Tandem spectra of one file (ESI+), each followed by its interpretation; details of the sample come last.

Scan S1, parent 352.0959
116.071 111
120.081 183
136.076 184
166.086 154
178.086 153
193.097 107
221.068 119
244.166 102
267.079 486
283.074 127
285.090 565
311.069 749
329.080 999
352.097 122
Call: Low-mass fragments fit 166.086 C9H12NO2+, 136.076 C8H10NO+, 116.071 C5H10NO2+. No confident formula. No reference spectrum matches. Observed at 137 s.

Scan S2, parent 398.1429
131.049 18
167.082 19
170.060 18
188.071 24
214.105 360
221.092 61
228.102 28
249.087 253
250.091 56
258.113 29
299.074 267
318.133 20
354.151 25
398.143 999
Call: Ion formula probably C16H25NNaO9+. Observed at 139 s.
Peak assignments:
  131.049 C9H7O+
  170.060 C11H8NO+
  188.071 C11H10NO2+
  214.105 C8H17NNaO4+
  228.102 C14H14NO2+
  258.113 C15H16NO3+
  299.074 C11H16NaO8+
  398.143 precursor

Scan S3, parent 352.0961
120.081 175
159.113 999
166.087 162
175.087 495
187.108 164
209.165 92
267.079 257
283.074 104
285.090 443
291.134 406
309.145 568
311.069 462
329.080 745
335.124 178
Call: Ion formula probably C15H18N3O5S+. This ion alone may not settle the call. Observed at 143 s.

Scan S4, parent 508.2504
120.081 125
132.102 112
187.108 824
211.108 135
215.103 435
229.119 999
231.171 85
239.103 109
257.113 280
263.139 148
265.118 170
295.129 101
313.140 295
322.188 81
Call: Ion formula probably C22H34N7O7+. The call may need more than this one scan. Observed at 145 s.
Peak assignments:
  132.102 C6H14NO2+
  187.108 C8H15N2O3+
  211.108 C10H15N2O3+
  215.103 C9H15N2O4+
  229.119 C10H17N2O4+
  231.171 C11H23N2O3+
  239.103 C11H15N2O4+
  257.113 C11H17N2O5+
  263.139 C14H19N2O3+
  265.118 C13H17N2O4+
  295.129 C14H19N2O5+
  313.140 C14H21N2O6+
  322.188 C15H24N5O3+

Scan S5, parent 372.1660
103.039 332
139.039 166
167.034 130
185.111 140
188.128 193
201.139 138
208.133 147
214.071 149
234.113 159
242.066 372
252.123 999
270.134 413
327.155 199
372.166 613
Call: C17H26NO8+; most likely C17H25NO8 as [M+H]+. No structure assigned. This scan alone may not settle the call. Observed at 155 s.
Peak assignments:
  103.039 C4H7O3+
  139.039 C7H7O3+
  167.034 C8H7O4+
  188.128 C9H18NO3+
  208.133 C12H18NO2+
  214.071 C9H12NO5+
  234.113 C13H16NO3+
  242.066 C10H12NO6+
  252.123 C13H18NO4+
  270.134 C13H20NO5+
  372.166 precursor

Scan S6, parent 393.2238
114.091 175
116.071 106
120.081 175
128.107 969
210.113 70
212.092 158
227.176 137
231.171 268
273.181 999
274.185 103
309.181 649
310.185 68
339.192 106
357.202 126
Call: Ion formula probably C17H33N2O8+. Observed at 155 s.
Peak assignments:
  114.091 C6H12NO+
  116.071 C5H10NO2+
  128.107 C7H14NO+
  210.113 C11H16NO3+
  212.092 C10H14NO4+
  227.176 C12H23N2O2+
  231.171 C11H23N2O3+
  273.181 C13H25N2O4+
  309.181 C16H25N2O4+
  339.192 C17H27N2O5+
  357.202 C17H29N2O6+

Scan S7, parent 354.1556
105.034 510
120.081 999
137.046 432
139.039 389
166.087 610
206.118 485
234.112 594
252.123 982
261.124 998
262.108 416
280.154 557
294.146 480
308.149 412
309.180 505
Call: Mass differences fit C2H2O3 to 280.154. Low-mass fragments fit 166.087 C9H12NO2+, 139.039 C7H7O3+, 137.046 C5H5N4O+. No confident formula. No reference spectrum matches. Observed at 158 s.

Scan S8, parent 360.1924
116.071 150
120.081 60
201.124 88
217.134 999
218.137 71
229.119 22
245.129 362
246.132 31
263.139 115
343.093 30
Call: [M+H]+ of C19H25N3O4; probably Pro-Phe-Pro, O=C(NC(Cc1ccccc1)C(=O)N1CCCC1C(=O)O)C1CCCN1 or a near isomer. Observed at 159 s.
Peak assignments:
  116.071 C5H10NO2+
  201.124 C9H17N2O3+
  217.134 C13H17N2O+
  245.129 C14H17N2O2+
  263.139 C14H19N2O3+
Ranked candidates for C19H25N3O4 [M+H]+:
  Pro-Phe-Pro, O=C(NC(Cc1ccccc1)C(=O)N1CCCC1C(=O)O)C1CCCN1 (0.73)
  Phe-Pro-Pro, NC(Cc1ccccc1)C(=O)N1CCCC1C(=O)N1CCCC1C(=O)O (0.08)
  other (0.19)

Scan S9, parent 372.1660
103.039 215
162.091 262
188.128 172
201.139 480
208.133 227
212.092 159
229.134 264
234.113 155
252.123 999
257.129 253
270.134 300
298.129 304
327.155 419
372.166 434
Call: C17H26NO8+; most likely C17H25NO8 as [M+H]+. No structure assigned. This scan alone may not settle the call. Observed at 160 s.
Peak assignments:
  103.039 C4H7O3+
  162.091 C10H12NO+
  188.128 C9H18NO3+
  208.133 C12H18NO2+
  212.092 C10H14NO4+
  234.113 C13H16NO3+
  252.123 C13H18NO4+
  270.134 C13H20NO5+
  298.129 C14H20NO6+
  372.166 precursor

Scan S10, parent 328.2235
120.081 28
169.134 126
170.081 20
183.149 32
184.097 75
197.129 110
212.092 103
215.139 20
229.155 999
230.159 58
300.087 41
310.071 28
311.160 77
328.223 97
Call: [M+H]+ of C16H29N3O4; a weak lead is CCC(C)C(NC(=O)C1CCCN1C(=O)C(N)C(C)C)C(=O)O or something close to it. Observed at 161 s.
Peak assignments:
  169.134 C9H17N2O+
  184.097 C9H14NO3+
  197.129 C10H17N2O2+
  212.092 C10H14NO4+
  229.155 C11H21N2O3+
  328.223 precursor

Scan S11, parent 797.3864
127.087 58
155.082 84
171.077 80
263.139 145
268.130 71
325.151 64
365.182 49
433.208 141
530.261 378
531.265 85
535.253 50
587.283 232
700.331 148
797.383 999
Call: Low-mass fragments fit 171.077 C7H11N2O3+, 155.082 C7H11N2O2+, 127.087 C6H11N2O+. No confident formula. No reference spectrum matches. Observed at 161 s.

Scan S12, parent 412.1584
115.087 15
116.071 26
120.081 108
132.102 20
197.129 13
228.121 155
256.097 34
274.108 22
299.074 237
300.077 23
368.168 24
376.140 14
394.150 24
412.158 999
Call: C17H27NNaO9+; most likely C17H27NO9 as [M+Na]+. No structure assigned. This ion alone may not settle the call. Observed at 161 s.
Peak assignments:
  116.071 C5H10NO2+
  132.102 C6H14NO2+
  228.121 C9H19NNaO4+
  256.097 C15H14NO3+
  274.108 C15H16NO4+
  299.074 C11H16NaO8+
  368.168 C16H27NNaO7+
  412.158 precursor

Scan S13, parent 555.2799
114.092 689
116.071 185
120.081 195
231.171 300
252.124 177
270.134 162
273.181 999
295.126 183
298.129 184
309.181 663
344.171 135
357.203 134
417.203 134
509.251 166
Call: Low-mass fragments fit 116.071 C5H10NO2+, 114.092 C6H12NO+. No confident formula. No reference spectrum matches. Observed at 162 s.

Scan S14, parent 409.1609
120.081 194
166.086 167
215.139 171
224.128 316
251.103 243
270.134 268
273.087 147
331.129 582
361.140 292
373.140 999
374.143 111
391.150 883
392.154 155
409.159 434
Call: [M+H]+ of C19H24N2O8; a weak lead is O=C(O)CCCC(=O)NC(CCC(=O)O)C(=O)NC(Cc1ccccc1)C(=O)O or something close to it. This scan alone may not settle the call. Observed at 163 s.
Peak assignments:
  166.086 C9H12NO2+
  215.139 C10H19N2O3+
  224.128 C12H18NO3+
  251.103 C12H15N2O4+
  270.134 C13H20NO5+
  273.087 C14H13N2O4+
  331.129 C17H19N2O5+
  361.140 C18H21N2O6+
  373.140 C19H21N2O6+
  391.150 C19H23N2O7+
  409.159 precursor
Ranked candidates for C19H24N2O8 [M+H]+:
  O=C(O)CCCC(=O)NC(CCC(=O)O)C(=O)NC(Cc1ccccc1)C(=O)O (0.27)
  other (0.73)

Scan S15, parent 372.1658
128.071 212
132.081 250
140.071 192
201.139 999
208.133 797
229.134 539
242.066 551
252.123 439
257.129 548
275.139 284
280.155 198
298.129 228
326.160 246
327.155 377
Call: C17H26NO8+; most likely C17H25NO8 as [M+H]+. No structure assigned. This scan alone may not settle the call. Observed at 165 s.
Peak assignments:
  128.071 C6H10NO2+
  132.081 C9H10N+
  140.071 C7H10NO2+
  208.133 C12H18NO2+
  242.066 C10H12NO6+
  252.123 C13H18NO4+
  280.155 C15H22NO4+
  298.129 C14H20NO6+
  326.160 C16H24NO6+

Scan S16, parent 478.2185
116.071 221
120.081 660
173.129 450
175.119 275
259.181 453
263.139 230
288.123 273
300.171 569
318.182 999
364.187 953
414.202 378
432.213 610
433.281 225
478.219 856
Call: C23H32N3O8+; most likely C23H31N3O8 as [M+H]+. No structure assigned. This scan alone may not settle the call. Observed at 166 s.
Peak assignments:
  116.071 C5H10NO2+
  173.129 C8H17N2O2+
  259.181 C16H23N2O+
  263.139 C14H19N2O3+
  288.123 C16H18NO4+
  300.171 C17H22N3O2+
  318.182 C17H24N3O3+
  364.187 C18H26N3O5+
  414.202 C22H28N3O5+
  432.213 C22H30N3O6+
  478.219 precursor

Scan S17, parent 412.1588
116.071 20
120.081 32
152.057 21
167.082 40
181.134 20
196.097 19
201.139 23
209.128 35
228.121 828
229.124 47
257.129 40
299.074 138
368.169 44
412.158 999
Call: Ion formula probably C19H26NO9+. This scan alone may not settle the call. Observed at 169 s.

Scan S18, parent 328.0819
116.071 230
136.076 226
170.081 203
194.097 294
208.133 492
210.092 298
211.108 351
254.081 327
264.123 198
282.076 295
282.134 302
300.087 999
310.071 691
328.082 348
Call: C17H14NO6+; most likely C17H13NO6 as [M+H]+. No structure assigned. Observed at 170 s.

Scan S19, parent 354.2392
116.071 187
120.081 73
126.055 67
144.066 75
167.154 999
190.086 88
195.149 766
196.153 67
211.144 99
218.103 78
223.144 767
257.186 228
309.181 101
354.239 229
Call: C18H32N3O4+; most likely C18H31N3O4 as [M+H]+. No structure assigned. Observed at 172 s.
Peak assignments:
  116.071 C5H10NO2+
  126.055 C6H8NO2+
  144.066 C6H10NO3+
  167.154 C10H19N2+
  190.086 C11H12NO2+
  195.149 C11H19N2O+
  211.144 C11H19N2O2+
  223.144 C12H19N2O2+
  257.186 C13H25N2O3+
  309.181 C16H25N2O4+
  354.239 precursor

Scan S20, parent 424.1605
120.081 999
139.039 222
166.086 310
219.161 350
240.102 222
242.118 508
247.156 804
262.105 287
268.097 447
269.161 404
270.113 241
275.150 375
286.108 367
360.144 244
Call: C20H26NO9+; most likely C20H25NO9 as [M+H]+. No structure assigned. Likely class: Carboxylic acids and derivatives. Observed at 179 s.
Peak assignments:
  139.039 C7H7O3+
  166.086 C9H12NO2+
  240.102 C15H14NO2+
  242.118 C15H16NO2+
  270.113 C16H16NO3+
  286.108 C16H16NO4+
  360.144 C19H22NO6+

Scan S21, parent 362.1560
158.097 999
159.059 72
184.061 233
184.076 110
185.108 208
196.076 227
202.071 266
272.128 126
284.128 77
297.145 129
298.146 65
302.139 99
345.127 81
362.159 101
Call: Reads as calcium adduct ion (CaC14H30N2O4S+). Observed at 181 s.

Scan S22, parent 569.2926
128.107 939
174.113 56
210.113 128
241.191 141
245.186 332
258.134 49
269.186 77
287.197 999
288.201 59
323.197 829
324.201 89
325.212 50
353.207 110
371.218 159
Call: Mass differences fit C12H20O10 to 245.186. Low-mass fragments fit 174.113 C8H16NO3+, 128.107 C7H14NO+. No confident formula. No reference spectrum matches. Observed at 185 s.

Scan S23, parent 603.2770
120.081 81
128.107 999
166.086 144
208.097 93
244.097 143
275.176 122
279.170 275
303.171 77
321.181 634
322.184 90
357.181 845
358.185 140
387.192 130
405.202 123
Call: Low-mass fragments fit 166.086 C9H12NO2+, 128.107 C7H14NO+. No confident formula. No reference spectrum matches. Observed at 190 s.

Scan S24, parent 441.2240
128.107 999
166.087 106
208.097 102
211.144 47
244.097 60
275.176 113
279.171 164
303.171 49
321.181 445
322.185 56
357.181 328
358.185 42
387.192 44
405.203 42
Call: C21H33N2O8+; most likely C21H32N2O8 as [M+H]+. No structure assigned. Observed at 195 s.
Peak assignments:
  128.107 C7H14NO+
  166.087 C9H12NO2+
  208.097 C11H14NO3+
  211.144 C11H19N2O2+
  275.176 C16H23N2O2+
  279.171 C15H23N2O3+
  303.171 C17H23N2O3+
  321.181 C17H25N2O4+
  357.181 C20H25N2O4+
  387.192 C21H27N2O5+
  405.203 C21H29N2O6+
Ranked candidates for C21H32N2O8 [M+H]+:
  CC(C)CC(NC1OC(CO)C(O)C(O)C1O)C(=O)NC(Cc1ccccc1)C(=O)O (in silico) (0.11)
  other (0.89)

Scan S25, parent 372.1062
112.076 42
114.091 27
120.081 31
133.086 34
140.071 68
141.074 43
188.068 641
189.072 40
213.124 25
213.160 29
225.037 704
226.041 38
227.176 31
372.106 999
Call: C17H19NNaO7+; most likely C17H19NO7 as [M+Na]+. No structure assigned. Likely class: Carboxylic acids and derivatives. This ion alone may not settle the call. Observed at 196 s.
Peak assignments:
  112.076 C6H10NO+
  133.086 C6H13O3+
  140.071 C7H10NO2+
  188.068 C9H11NNaO2+
  225.037 C8H10NaO6+
  372.106 precursor

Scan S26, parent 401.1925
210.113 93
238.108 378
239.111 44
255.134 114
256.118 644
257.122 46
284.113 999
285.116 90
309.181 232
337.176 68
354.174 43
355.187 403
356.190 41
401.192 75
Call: C18H29N2O8+; most likely C18H28N2O8 as [M+H]+. No structure assigned. Observed at 198 s.
Peak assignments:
  210.113 C11H16NO3+
  238.108 C12H16NO4+
  255.134 C12H19N2O4+
  256.118 C12H18NO5+
  284.113 C13H18NO6+
  309.181 C16H25N2O4+
  337.176 C17H25N2O5+
  355.187 C17H27N2O6+
  401.192 precursor

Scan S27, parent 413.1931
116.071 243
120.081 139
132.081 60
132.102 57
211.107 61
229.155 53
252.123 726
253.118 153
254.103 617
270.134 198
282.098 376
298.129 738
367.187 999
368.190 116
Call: C19H29N2O8+; most likely C19H28N2O8 as [M+H]+. No structure assigned. Observed at 201 s.
Peak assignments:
  116.071 C5H10NO2+
  132.081 C9H10N+
  132.102 C6H14NO2+
  211.107 C10H15N2O3+
  229.155 C11H21N2O3+
  252.123 C13H18NO4+
  253.118 C12H17N2O4+
  254.103 C12H16NO5+
  270.134 C13H20NO5+
  282.098 C13H16NO6+
  298.129 C14H20NO6+
  367.187 C18H27N2O6+

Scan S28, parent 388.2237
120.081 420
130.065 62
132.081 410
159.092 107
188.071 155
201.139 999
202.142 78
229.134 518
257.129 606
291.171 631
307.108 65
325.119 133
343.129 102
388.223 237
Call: C21H30N3O4+; most likely C21H29N3O4 as [M+H]+. No structure assigned. Likely class: Carboxylic acids and derivatives. Observed at 202 s.
Peak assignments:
  130.065 C9H8N+
  132.081 C9H10N+
  159.092 C10H11N2+
  188.071 C11H10NO2+
  201.139 C13H17N2+
  229.134 C14H17N2O+
  257.129 C15H17N2O2+
  291.171 C16H23N2O3+
  388.223 precursor

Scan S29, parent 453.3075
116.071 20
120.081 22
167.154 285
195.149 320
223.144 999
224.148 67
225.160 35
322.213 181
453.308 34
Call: C23H41N4O5+; most likely C23H40N4O5 as [M+H]+. No structure assigned. Observed at 211 s.
Peak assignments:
  167.154 C10H19N2+
  195.149 C11H19N2O+
  223.144 C12H19N2O2+
  322.213 C17H28N3O3+
  453.308 precursor

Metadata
Sample origin: Streptomyces sp. BK447
MS platform: Q Exactive
Method: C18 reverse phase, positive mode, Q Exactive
Strain: Streptomyces sp. BK447
Material: culture supernatant
Medium: R2A
Extract: methanol-water (1:1)
Project: Populus trees 153 microbial isolates
Tags: Populus tree, Plant-microbiome
